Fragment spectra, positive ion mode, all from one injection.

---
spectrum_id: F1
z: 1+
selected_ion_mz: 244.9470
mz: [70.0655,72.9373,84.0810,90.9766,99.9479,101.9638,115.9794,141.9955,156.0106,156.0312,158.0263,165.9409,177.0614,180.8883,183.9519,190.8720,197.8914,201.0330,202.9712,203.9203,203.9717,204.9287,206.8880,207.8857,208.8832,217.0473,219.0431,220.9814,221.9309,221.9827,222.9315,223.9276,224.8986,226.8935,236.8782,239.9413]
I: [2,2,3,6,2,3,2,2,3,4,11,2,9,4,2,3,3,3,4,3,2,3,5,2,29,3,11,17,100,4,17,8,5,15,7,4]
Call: Likely inorganic or metal-containing ion. Retention 12 s.

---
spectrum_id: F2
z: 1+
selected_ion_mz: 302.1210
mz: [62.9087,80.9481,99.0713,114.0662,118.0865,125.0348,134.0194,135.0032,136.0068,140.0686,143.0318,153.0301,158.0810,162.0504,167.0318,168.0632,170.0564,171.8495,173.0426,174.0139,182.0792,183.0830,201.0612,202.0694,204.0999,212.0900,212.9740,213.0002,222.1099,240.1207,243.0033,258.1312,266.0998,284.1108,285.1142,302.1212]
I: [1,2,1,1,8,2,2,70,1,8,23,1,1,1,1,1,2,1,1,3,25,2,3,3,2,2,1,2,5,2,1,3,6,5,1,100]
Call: Ion formula C11H21NNaO7+; adduct and structure open. Retention 20 s.

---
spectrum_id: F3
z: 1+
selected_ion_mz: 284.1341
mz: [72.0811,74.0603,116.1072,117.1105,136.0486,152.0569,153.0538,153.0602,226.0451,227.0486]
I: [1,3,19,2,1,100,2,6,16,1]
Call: Tentative composition C10H22NO8+. Another ion of the same compound would help confirm this. Retention 21 s.

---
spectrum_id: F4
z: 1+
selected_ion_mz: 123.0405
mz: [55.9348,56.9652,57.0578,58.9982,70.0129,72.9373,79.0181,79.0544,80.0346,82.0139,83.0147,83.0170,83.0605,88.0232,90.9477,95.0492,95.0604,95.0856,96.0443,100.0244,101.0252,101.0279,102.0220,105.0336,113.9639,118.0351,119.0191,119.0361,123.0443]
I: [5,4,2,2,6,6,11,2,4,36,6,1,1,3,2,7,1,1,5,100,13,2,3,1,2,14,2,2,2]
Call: Probably not a sample metabolite as such: magnesium adduct ion, MgC4H7N2O+. Retention 12 s.

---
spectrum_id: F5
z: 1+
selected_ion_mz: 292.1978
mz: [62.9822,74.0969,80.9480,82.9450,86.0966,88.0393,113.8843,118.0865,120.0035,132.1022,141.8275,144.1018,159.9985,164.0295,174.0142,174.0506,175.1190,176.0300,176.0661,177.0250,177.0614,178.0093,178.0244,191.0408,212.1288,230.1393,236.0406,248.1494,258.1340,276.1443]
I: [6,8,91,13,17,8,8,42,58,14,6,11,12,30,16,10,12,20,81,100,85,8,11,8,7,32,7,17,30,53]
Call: Fragments with one fitting formula: 144.1018 C7H14NO2+, 88.0393 C3H6NO2+, 86.0966 C5H12N+, 74.0969 C4H12N+. No confident formula. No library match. Retention 17 s.

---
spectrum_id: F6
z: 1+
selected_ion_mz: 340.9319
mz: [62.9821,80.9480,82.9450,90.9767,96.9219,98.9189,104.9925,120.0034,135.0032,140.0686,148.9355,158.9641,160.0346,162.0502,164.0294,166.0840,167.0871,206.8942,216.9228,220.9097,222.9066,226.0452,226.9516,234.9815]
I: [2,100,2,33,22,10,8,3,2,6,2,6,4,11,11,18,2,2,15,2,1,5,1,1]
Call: Likely inorganic or metal-containing ion. Retention 15 s.

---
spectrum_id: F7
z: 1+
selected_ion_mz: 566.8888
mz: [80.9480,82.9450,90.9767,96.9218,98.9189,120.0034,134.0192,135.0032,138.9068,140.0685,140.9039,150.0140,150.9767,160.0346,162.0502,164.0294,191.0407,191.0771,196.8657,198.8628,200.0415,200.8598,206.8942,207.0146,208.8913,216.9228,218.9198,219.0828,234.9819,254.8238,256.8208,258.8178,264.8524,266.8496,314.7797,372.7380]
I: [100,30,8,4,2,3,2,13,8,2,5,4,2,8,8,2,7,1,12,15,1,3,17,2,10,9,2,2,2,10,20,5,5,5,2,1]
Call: Likely inorganic or metal-containing ion. Retention 15 s.

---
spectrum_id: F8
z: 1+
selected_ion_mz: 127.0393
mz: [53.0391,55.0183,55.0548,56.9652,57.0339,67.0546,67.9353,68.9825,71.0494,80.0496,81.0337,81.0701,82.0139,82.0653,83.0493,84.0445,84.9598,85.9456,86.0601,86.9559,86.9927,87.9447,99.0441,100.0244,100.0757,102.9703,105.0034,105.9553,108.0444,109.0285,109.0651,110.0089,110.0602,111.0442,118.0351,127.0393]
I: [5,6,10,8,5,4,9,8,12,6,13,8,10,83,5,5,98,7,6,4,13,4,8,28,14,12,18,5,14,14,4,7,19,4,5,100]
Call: Tentative composition C6H7O3+. This scan alone may not settle the call. Much of the strong signal is not assigned to this ion. Retention 10 s.

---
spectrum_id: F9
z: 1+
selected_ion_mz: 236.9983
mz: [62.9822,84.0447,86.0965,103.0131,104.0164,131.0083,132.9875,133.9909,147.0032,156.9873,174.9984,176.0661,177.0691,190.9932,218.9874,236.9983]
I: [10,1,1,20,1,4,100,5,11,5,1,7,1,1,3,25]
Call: Likely inorganic or metal-containing ion. This scan alone may not settle the call. Retention 20 s.

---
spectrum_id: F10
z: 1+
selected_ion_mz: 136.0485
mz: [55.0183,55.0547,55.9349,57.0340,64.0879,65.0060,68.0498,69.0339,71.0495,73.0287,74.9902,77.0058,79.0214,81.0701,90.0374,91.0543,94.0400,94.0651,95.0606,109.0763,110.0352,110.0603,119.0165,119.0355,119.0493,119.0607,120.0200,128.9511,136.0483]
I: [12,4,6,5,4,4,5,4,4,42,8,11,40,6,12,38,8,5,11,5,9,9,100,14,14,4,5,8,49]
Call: Fragments with one fitting formula: 94.0400 C4H4N3+, 81.0701 C6H9+, 73.0287 C3H5O2+, 57.0340 C3H5O+, 55.0183 C3H3O+. No confident formula. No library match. Retention 18 s.

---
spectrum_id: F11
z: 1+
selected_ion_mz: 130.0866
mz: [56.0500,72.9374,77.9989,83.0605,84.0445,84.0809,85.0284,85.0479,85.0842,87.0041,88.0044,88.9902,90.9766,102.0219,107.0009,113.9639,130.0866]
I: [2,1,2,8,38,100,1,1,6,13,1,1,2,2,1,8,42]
assignment: [null,null,null,null,"C4H6NO+ (loss of C2H6O)","C5H10N+ (loss of CH2O2)",null,null,null,null,null,null,null,null,null,null,"precursor"]
Call: Likely formula C6H11NO2 ([M+H]+, ion C6H12NO2+). This scan alone may not settle the call. Retention 13 s.
Ranked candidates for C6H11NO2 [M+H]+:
  30% Pipecolic acid, O=C(O)C1CCCCN1
  3% N-Methyl-L-proline, CN1CCCC1C(=O)O
  3% 4-Methyl-2-pyroolidine carboxylic acid, CC1CNC(C(=O)O)C1
  64% other

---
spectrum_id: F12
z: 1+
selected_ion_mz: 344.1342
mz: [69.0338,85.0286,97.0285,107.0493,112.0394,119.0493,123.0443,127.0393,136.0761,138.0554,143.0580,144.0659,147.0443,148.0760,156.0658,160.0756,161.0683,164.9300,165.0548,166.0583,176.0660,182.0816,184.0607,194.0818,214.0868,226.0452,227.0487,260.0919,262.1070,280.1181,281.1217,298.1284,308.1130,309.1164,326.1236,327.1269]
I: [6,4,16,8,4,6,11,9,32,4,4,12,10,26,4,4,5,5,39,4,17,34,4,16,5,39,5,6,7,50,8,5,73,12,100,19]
assignment: ["C4H5O+","C4H5O2+","C5H5O2+","C7H7O+",null,"C8H7O+","C7H7O2+","C6H7O3+","C8H10NO+","C7H8NO2+",null,"C6H10NO3+","C9H7O2+","C9H10NO+",null,null,null,null,"C9H9O3+",null,null,"C9H12NO3+",null,"C10H12NO3+","C13H12NO2+",null,null,"C14H14NO4+ (loss of CH8O4)","C14H16NO4+ (loss of CH6O4)","C14H18NO5+ (loss of CH2O2 + H2O)",null,"C14H20NO6+ (loss of CH2O2)","C15H18NO6+ (loss of 2 H2O)",null,"C15H20NO7+ (loss of H2O)",null]
Call: Likely N-Fructosyl tyrosine, O=C(O)C(Cc1ccc(O)cc1)NCC1(O)OC(CO)C(O)C1O or a close isomer (C15H21NO8, [M+H]+). Class: Carboxylic acids and derivatives. Retention 21 s.
Ranked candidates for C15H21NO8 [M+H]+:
  18% N-(1-deoxy-fructopyranos-1-yl)-tyrosine betaine, O=C(O)C(Cc1ccc(O)cc1)NCC1(O)OCC(O)C(O)C1O
  17% N-Fructosyl tyrosine, O=C(O)C(Cc1ccc(O)cc1)NCC1(O)OC(CO)C(O)C1O
  3% O=C(O)C(Cc1ccc(O)cc1)NCC(=O)C(O)C(O)C(O)CO
  62% other

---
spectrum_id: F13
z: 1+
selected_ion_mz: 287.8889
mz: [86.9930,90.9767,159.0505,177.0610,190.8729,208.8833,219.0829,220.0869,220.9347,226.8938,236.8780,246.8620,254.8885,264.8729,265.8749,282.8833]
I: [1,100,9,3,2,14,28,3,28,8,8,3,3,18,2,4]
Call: Likely inorganic or metal-containing ion. Retention 13 s.

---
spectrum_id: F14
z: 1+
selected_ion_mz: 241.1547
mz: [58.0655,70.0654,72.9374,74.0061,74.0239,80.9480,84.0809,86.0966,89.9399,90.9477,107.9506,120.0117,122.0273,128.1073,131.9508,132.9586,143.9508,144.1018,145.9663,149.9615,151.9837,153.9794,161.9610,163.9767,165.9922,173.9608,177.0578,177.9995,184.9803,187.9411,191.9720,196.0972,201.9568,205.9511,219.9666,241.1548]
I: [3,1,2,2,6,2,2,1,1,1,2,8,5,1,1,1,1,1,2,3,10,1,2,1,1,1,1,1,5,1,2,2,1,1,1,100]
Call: Ion formula C12H21N2O3+; adduct and structure open. This scan alone may not settle the call. Retention 21 s.

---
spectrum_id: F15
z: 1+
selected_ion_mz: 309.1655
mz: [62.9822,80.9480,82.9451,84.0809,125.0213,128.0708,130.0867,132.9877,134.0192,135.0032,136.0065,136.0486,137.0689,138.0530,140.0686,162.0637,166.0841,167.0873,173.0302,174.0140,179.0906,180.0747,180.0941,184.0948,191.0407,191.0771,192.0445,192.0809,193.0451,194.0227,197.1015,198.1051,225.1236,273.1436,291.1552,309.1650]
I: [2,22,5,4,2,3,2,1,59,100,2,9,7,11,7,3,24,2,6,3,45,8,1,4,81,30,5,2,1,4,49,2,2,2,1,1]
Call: Ion formula C12H25N2O7+; adduct and structure open. This scan alone may not settle the call. Retention 14 s.

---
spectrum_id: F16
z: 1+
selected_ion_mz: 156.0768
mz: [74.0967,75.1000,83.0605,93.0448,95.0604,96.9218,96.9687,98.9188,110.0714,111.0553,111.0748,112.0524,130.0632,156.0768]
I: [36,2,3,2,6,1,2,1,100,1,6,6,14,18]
assignment: [null,null,null,null,"C5H7N2+ (loss of CH3NO2)",null,null,null,"C5H8N3+ histidine immonium",null,null,null,null,"precursor"]
Call: [M+H]+ of C6H9N3O2, probably histidine, NC(Cc1c[nH]cn1)C(=O)O. Class: Carboxylic acids and derivatives. Retention 14 s.
Ranked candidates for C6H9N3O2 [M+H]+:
  90% histidine, NC(Cc1c[nH]cn1)C(=O)O
  10% other

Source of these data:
Organism: Homo sapiens
MS platform: Q Exactive
Study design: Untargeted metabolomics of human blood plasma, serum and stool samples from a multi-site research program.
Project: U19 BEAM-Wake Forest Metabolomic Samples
